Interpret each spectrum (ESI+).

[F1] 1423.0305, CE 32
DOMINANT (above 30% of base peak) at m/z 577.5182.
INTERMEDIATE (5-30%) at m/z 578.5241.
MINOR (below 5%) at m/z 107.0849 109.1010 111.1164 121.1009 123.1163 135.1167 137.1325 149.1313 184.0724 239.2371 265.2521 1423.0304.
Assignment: Composition C77H150NO17P2+; not identified further. Some main peaks are unassigned, so the spectrum may be mixed. Retention time: 596 s.

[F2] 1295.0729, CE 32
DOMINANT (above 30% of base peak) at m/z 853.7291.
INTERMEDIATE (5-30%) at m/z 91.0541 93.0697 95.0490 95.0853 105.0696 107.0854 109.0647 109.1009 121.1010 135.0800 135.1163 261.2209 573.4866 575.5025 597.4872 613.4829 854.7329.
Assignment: Low-mass fragments fit 135.1163 C10H15+, 109.1009 C8H13+, 107.0854 C8H11+, 105.0696 C8H9+, 95.0853 C7H11+, 93.0697 C7H9+, 91.0541 C7H7+. No confident formula. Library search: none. Retention time: 600 s.

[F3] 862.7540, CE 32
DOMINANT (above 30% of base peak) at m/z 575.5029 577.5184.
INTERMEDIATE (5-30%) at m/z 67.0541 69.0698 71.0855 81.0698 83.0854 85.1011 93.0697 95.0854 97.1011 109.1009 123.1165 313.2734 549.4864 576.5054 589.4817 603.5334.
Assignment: C53H100NO7+; most likely C53H96O7 as [M+NH4]+. No structure assigned. This scan alone may not settle the call. Estimated probability 0.88. Retention time: 591 s.

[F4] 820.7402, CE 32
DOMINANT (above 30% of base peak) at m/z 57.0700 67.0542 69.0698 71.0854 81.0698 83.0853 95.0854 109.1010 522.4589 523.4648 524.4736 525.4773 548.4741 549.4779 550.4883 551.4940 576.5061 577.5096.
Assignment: Best ion formula, uncertain: C51H98NO6+. Retention time: 597 s.

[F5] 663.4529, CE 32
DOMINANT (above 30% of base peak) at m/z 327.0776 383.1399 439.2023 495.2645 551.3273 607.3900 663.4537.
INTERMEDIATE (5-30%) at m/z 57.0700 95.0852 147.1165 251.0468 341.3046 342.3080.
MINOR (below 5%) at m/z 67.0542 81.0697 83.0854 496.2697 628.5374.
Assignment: Precursor loses C4H8 to 607.3900. Likely Tris(2,4-di-tert-butylphenyl)phosphate, CC(C)(C)c1ccc(OP(=O)(Oc2ccc(C(C)(C)C)cc2C(C)(C)C)Oc2ccc(C(C)(C)C)cc2C(C)(C)C)c(C(C)(C)C)c1 or a close isomer (C42H63O4P, [M+H]+). Estimated probability 0.77. Retention time: 594 s.
Chance of each structure for C42H63O4P [M+H]+: Tris(2,4-di-tert-butylphenyl)phosphate, CC(C)(C)c1ccc(OP(=O)(Oc2ccc(C(C)(C)C)cc2C(C)(C)C)Oc2ccc(C(C)(C)C)cc2C(C)(C)C)c(C(C)(C)C)c1: 0.30; tris(3,5-ditert-butylphenyl) phosphate, CC(C)(C)c1cc(OP(=O)(Oc2cc(C(C)(C)C)cc(C(C)(C)C)c2)Oc2cc(C(C)(C)C)cc(C(C)(C)C)c2)cc(C(C)(C)C)c1: 0.05; tris[2-(2,4,4-trimethylpentan-2-yl)phenyl] phosphate, CC(C)(C)CC(C)(C)c1ccccc1OP(=O)(Oc1ccccc1C(C)(C)CC(C)(C)C)Oc1ccccc1C(C)(C)CC(C)(C)C: 0.05; other: 0.60

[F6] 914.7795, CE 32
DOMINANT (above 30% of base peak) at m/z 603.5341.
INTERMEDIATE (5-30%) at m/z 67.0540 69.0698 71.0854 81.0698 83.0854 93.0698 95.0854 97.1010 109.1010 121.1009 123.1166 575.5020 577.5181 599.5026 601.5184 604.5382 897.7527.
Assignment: Assigned ions: 603.5341 C39H71O4+, 601.5184 C39H69O4+, 577.5181 C37H69O4+, 95.0854 C7H11+, 81.0698 C6H9+, 67.0540 C5H7+. Best ion formula, uncertain: C57H104NO7+. Retention time: 593 s.

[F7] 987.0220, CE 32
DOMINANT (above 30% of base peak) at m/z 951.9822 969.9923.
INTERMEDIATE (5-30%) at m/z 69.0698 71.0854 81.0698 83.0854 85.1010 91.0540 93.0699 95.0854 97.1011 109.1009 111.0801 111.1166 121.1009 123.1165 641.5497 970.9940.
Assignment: Precursor loses NH3 to 969.9923, H2O + NH3 to 951.9822. Low-mass fragments fit 111.1166 C8H15+, 109.1009 C8H13+, 97.1011 C7H13+, 95.0854 C7H11+, 83.0854 C6H11+, 81.0698 C6H9+, 71.0854 C5H11+, 69.0698 C5H9+. No confident formula. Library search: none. Retention time: 595 s.

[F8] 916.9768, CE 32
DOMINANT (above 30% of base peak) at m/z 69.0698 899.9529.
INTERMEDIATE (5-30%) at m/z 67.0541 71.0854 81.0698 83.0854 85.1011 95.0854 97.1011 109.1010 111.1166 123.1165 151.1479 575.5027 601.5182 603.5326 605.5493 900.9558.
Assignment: Low-mass fragments fit 109.1010 C8H13+, 97.1011 C7H13+, 95.0854 C7H11+, 85.1011 C6H13+, 83.0854 C6H11+, 81.0698 C6H9+, 71.0854 C5H11+, 69.0698 C5H9+. No confident formula. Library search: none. Retention time: 601 s.

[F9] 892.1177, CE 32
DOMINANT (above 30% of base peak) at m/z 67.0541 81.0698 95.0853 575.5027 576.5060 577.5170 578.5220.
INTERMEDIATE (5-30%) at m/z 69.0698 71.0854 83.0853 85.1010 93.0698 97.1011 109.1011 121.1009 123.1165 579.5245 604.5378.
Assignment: Low-mass fragments fit 109.1011 C8H13+, 97.1011 C7H13+, 95.0853 C7H11+, 83.0853 C6H11+, 81.0698 C6H9+, 71.0854 C5H11+, 69.0698 C5H9+, 67.0541 C5H7+. No confident formula. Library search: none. Retention time: 598 s.

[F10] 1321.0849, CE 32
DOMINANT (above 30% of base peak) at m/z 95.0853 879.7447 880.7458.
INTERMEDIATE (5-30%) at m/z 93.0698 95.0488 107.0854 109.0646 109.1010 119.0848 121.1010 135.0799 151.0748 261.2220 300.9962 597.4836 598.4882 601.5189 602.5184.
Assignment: Low-mass fragments fit 119.0848 C9H11+, 109.1010 C8H13+, 107.0854 C8H11+, 95.0853 C7H11+, 93.0698 C7H9+. No confident formula. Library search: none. Retention time: 601 s.

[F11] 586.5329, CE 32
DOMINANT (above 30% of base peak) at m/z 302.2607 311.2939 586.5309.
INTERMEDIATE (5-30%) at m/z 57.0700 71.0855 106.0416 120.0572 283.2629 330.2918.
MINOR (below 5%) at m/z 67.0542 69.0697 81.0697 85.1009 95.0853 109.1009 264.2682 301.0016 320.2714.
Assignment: Low-mass fragments fit 109.1009 C8H13+, 95.0853 C7H11+, 85.1009 C6H13+, 81.0697 C6H9+, 71.0855 C5H11+, 69.0697 C5H9+, 67.0542 C5H7+, 57.0700 C4H9+. Candidate ion formulas, none certain: C36H73ClNO2+, score 0.11. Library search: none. Retention time: 593 s.

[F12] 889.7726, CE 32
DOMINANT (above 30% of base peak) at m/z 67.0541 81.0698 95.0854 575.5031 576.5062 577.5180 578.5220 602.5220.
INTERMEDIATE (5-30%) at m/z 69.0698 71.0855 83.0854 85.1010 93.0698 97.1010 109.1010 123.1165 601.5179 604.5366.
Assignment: Best ion formula, uncertain: C55H102NO7+. Retention time: 591 s.

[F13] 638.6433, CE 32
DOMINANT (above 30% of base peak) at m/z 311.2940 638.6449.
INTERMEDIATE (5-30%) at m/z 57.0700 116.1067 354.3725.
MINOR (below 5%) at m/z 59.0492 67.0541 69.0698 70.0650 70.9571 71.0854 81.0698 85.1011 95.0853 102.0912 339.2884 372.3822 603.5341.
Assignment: Candidate ion formulas, none certain: C41H84NO3+, score 0.63. If C41H84NO3+: assigned ions: 354.3725 C23H48NO+, 311.2940 C20H39O2+, 116.1067 C6H14NO+, 102.0912 C5H12NO+, 70.0650 C4H8N+, 57.0700 C4H9+. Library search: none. Retention time: 591 s.

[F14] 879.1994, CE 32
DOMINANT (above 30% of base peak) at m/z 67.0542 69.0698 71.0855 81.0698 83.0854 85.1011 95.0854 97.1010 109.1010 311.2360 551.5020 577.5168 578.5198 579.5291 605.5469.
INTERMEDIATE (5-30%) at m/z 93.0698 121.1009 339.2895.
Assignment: Low-mass fragments fit 109.1010 C8H13+, 97.1010 C7H13+, 95.0854 C7H11+, 83.0854 C6H11+, 81.0698 C6H9+, 71.0855 C5H11+, 69.0698 C5H9+, 67.0542 C5H7+. No confident formula. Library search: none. Retention time: 601 s.

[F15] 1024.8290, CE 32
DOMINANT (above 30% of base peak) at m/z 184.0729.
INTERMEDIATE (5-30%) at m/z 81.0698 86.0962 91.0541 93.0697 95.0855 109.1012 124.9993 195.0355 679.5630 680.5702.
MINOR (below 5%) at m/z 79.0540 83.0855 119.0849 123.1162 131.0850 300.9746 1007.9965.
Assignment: Low-mass fragments fit 109.1012 C8H13+, 95.0855 C7H11+, 93.0697 C7H9+, 91.0541 C7H7+, 86.0962 C5H12N+, 81.0698 C6H9+. No confident formula. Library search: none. Retention time: 597 s.

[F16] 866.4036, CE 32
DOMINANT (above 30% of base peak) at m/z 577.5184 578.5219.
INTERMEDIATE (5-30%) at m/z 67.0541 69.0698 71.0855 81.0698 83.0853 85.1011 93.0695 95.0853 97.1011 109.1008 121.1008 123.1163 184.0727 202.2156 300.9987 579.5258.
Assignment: Low-mass fragments fit 109.1008 C8H13+, 97.1011 C7H13+, 95.0853 C7H11+, 83.0853 C6H11+, 81.0698 C6H9+, 71.0855 C5H11+, 69.0698 C5H9+, 67.0541 C5H7+. No confident formula. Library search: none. Retention time: 596 s.

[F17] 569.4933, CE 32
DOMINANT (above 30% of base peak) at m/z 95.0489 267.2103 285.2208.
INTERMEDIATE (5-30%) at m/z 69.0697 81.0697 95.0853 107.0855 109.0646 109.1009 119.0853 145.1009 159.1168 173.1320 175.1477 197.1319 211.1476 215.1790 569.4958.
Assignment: Peaks explained: 267.2103 C20H27+, 95.0489 C6H7O+. Best ion formula, uncertain: C38H65O3+. Estimated probability 0.86. Retention time: 590 s.

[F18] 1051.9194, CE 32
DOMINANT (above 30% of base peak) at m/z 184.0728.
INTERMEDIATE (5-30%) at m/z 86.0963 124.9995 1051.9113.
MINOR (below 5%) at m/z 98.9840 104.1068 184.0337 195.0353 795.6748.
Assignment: Fragment formulas: 184.0728 C5H15NO4P+, 124.9995 C2H6O4P+, 86.0963 C5H12N+. C63H124N2O7P+; most likely C63H120NO7P as [M+NH4]+. No structure assigned. Estimated probability 0.72. Retention time: 597 s.
Chance of each structure for C63H123N2O7P [M+H]+: CCCCCCCCC=CCCCCCCCCCCCCCC(=O)OC(C=CCCCCCCCCCCCCC)C(COP(=O)([O-])OCC[N+](C)(C)C)NC(=O)CCCCCCCCCCCCCCC: 0.06; CCCCCCCCC=CCCCCCCCCCCCC(=O)OC(C=CCCCCCCCCCCCCC)C(COP(=O)([O-])OCC[N+](C)(C)C)NC(=O)CCCCCCCCCCCCCCCCC: 0.04; other: 0.90

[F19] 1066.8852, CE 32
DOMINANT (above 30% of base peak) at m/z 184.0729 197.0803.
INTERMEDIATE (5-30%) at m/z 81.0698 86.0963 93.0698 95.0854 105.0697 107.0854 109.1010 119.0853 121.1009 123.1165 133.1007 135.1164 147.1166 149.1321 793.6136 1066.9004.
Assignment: Low-mass fragments fit 149.1321 C11H17+, 135.1164 C10H15+, 109.1010 C8H13+, 107.0854 C8H11+, 95.0854 C7H11+, 93.0698 C7H9+, 86.0963 C5H12N+, 81.0698 C6H9+. No confident formula. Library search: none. Retention time: 599 s.

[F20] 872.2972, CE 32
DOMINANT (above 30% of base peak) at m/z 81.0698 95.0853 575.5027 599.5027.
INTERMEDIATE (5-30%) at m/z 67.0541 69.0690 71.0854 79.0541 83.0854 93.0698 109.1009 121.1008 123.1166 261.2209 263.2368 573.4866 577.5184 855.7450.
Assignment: Low-mass fragments fit 109.1009 C8H13+, 95.0853 C7H11+, 93.0698 C7H9+, 83.0854 C6H11+, 81.0698 C6H9+, 79.0541 C6H7+, 69.0690 C5H9+, 67.0541 C5H7+. No confident formula. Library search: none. Retention time: 600 s.

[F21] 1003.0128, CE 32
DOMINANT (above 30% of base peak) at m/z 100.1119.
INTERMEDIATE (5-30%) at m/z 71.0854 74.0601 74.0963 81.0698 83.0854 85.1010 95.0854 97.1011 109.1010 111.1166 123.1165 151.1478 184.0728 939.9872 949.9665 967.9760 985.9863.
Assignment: Precursor loses NH3 to 985.9863, H2O + NH3 to 967.9760. Low-mass fragments fit 151.1478 C11H19+, 109.1010 C8H13+, 100.1119 C6H14N+, 97.1011 C7H13+, 95.0854 C7H11+, 83.0854 C6H11+, 81.0698 C6H9+, 71.0854 C5H11+. No confident formula. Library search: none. Retention time: 590 s.

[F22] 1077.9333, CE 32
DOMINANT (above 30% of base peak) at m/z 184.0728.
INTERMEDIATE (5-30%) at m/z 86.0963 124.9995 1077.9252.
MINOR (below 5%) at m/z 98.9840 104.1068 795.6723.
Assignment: Fragments: 184.0728 C5H15NO4P+, 124.9995 C2H6O4P+, 86.0963 C5H12N+. Best ion formula, uncertain: C65H126N2O7P+. Estimated probability 0.64. Retention time: 597 s.

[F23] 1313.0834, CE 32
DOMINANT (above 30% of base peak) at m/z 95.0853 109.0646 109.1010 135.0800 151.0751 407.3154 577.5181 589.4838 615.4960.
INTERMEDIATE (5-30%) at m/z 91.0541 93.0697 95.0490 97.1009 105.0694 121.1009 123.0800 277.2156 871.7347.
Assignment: Low-mass fragments fit 109.1010 C8H13+, 105.0694 C8H9+, 97.1009 C7H13+, 95.0853 C7H11+, 93.0697 C7H9+, 91.0541 C7H7+. No confident formula. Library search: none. Retention time: 596 s.

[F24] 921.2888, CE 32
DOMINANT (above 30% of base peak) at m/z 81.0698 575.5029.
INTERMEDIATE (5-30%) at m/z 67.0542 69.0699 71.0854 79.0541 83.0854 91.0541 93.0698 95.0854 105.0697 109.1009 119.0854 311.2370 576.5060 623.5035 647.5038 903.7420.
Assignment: Low-mass fragments fit 109.1009 C8H13+, 95.0854 C7H11+, 93.0698 C7H9+, 91.0541 C7H7+, 81.0698 C6H9+, 79.0541 C6H7+, 71.0854 C5H11+, 67.0542 C5H7+. No confident formula. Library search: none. The spectrum may be mixed. Retention time: 593 s.

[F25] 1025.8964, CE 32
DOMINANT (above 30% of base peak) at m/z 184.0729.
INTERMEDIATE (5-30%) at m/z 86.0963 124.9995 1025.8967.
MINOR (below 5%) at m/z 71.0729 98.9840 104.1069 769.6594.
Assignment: Assigned ions: 184.0729 C5H15NO4P+, 86.0963 C5H12N+. Tentatively CCCCCCCCCCCCC=CC(OC(=O)CCCCCCCCCCCCCCCCCCCCC)C(COP(=O)(O)OCC[N+](C)(C)C)NC(=O)CCCCCCCCCCCCCCCC or a related isomer (C61H121N2O7P, [M+H]+). Class: Organonitrogen compounds. Estimated probability 0.51. Retention time: 598 s.

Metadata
Organism or sample type: Mus musculus
Mass spectrometer: Thermo Q Exactive HF hybrid Orbitrap
Medium: standard chow diet
Material: liver
Dataset: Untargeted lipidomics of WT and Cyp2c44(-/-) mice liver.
